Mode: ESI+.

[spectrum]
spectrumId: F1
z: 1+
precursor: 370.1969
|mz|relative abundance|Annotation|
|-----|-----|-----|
|79.9575|5||
|110.0709|31|C5H8N3+|
|223.0813|6||
|255.8522|7||
|324.1915|46|C16H26N3O4+|
|370.1962|100|precursor|
ID: Likely formula C17H27N3O6 ([M+H]+, ion C17H28N3O6+). Likely class: Carboxylic acids and derivatives. This scan alone may not settle the call. Estimated probability 0.82. It comes off at 2.1 min.
Candidates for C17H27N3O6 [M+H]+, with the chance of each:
- O=C(O)CCCCCCCCC(O)C(=O)NC(Cc1cnc[nH]1)C(=O)O (in silico) (0.07)
- O=C(O)CCCCCCCC(O)CC(=O)NC(Cc1cnc[nH]1)C(=O)O (in silico) (0.04)
- other (0.89)

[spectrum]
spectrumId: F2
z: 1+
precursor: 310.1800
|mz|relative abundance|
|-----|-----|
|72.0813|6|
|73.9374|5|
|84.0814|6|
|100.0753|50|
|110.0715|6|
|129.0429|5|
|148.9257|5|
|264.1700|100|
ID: Low-mass fragments fit 84.0814 C5H10N+, 72.0813 C4H10N+. It comes off at 2.2 min.

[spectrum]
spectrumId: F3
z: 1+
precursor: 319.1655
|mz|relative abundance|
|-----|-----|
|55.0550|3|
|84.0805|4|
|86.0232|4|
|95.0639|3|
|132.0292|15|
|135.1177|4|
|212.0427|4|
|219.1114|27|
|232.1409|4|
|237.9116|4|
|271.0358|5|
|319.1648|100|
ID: Tentative composition C17H23N2O4+. This scan alone may not settle the call. It comes off at 2.2 min.

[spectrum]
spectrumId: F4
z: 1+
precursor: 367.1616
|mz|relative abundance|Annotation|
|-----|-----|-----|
|84.0808|11|C5H10N+|
|132.0073|6||
|147.0917|17|C9H11N2+|
|207.1119|13|C11H15N2O2+|
|281.1487|100|C14H21N2O4+|
|347.8069|7||
|350.1342|14|C16H20N3O6+|
ID: Tentative composition C16H23N4O6+. This scan alone may not settle the call. Estimated probability 0.76. It comes off at 2.3 min.

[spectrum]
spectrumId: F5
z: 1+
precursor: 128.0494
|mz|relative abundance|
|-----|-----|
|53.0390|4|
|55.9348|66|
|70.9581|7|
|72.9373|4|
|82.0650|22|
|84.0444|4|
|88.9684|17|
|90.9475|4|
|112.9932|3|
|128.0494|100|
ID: Composition C9H6N+; not identified further. This ion alone may not settle the call. It comes off at 2.3 min.

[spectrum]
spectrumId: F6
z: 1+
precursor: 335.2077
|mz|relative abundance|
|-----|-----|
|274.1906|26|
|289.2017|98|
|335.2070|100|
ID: Neutral losses: CH2O2 to 289.2017. Formula candidates: C17H27N4O3+ (score 0.71, explains 90%). Top candidate: [M+H]+ of C17H26N4O3. Assuming C17H27N4O3+: fragments: 289.2017 C16H25N4O+, 274.1906 C16H24N3O+. It comes off at 2.3 min.

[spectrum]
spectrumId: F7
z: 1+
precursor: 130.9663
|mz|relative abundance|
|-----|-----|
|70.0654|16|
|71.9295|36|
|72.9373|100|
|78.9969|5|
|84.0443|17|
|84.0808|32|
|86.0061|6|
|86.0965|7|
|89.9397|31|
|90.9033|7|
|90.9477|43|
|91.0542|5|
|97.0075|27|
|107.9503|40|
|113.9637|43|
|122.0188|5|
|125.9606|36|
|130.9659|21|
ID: Probably not a sample metabolite as such: iron adduct ion, FeC2H5NO2+. Estimated probability 0.97. It comes off at 2.3 min.

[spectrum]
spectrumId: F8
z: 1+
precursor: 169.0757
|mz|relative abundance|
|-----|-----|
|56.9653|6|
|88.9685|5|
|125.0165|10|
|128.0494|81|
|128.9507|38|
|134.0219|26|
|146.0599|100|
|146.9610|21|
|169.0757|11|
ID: Probably not a sample metabolite as such: calcium adduct ion, CaC5H13N4+. Estimated probability 0.74. It comes off at 2.4 min.

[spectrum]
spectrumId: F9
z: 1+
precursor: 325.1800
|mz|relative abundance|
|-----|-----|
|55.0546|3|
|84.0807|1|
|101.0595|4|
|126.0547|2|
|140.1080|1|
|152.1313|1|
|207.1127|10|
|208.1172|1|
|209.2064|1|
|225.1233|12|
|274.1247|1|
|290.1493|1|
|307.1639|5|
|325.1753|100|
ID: Low-mass fragments fit 101.0595 C5H9O2+, 84.0807 C5H10N+, 55.0546 C4H7+. It comes off at 2.4 min.

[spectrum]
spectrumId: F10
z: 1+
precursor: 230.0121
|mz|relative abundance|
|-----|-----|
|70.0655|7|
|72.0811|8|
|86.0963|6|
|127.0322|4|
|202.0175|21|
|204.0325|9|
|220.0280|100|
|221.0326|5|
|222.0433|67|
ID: Neutral losses: CO to 202.0175. It comes off at 2.4 min.

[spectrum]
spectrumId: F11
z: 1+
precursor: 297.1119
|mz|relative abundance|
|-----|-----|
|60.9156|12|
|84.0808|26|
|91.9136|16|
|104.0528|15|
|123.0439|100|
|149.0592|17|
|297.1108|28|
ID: Low-mass fragments fit 123.0439 C7H7O2+, 84.0808 C5H10N+. Commonly read as 84.0808 (lysine or pipecolate immonium), though other structures fit. It comes off at 2.4 min.

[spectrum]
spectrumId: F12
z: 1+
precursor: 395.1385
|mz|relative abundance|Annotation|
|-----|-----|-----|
|69.0340|8|C4H5O+|
|72.0813|8|C4H10N+|
|94.0653|12|C6H8N+|
|99.0441|45|C5H7O2+|
|108.0447|23|C6H6NO+|
|116.0706|23|C5H10NO2+|
|117.0549|25|C5H9O3+|
|124.0396|8|C6H6NO2+|
|124.0872|29|C6H10N3+|
|156.0116|36|C6H6NO2S+|
|198.0918|24|C13H12NO+|
|204.0434|66||
|234.1122|55|C13H16NO3+|
|263.1388|9|C14H19N2O3+|
|272.0590|13|C11H14NO5S+|
|341.1465|16||
|359.1601|10||
|395.1366|100|precursor|
ID: Likely formula C17H22N4O5S ([M+H]+, ion C17H23N4O5S+). This scan alone may not settle the call. Estimated probability 0.87. It comes off at 2.4 min.

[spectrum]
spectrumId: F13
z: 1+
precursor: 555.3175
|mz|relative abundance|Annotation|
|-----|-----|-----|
|99.0914|4|C5H11N2+|
|100.0756|100|C5H10NO+|
|155.1176|6|C8H15N2O+|
|171.1492|6|C9H19N2O+|
|225.0911|6|C15H13O2+|
|421.2111|4|C25H29N2O4+|
|537.3069|14|C30H41N4O5+|
|555.3171|32|precursor|
ID: Tentative composition C30H43N4O6+. This scan alone may not settle the call. Estimated probability 0.69. It comes off at 2.5 min.

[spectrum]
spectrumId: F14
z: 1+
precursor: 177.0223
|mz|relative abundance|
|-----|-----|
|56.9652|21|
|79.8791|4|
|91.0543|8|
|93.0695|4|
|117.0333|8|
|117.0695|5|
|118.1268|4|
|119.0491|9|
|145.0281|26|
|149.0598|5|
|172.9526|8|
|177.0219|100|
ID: Probably not a sample metabolite as such: calcium adduct ion, CaC8H9O2+. Estimated probability 0.54. It comes off at 2.5 min.

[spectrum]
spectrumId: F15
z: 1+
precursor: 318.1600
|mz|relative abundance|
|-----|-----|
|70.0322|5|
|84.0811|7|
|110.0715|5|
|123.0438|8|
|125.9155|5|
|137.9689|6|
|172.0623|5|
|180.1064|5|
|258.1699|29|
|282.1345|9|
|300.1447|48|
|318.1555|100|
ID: Low-mass fragments fit 84.0811 C5H10N+. It comes off at 2.5 min.

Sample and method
Source: Mus musculus
Acquired on: Q Exactive
Treatment: MV
Strain: C57BL/6N
Method: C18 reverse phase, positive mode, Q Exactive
Extract: methanol-water (1:1)
Latitude and longitude as deposited: 42.06 N, 87.67 W
Time: necropsy
Material: stool
Sleep: ad libitum
Data set: ONR Primary - Stool
MassIVE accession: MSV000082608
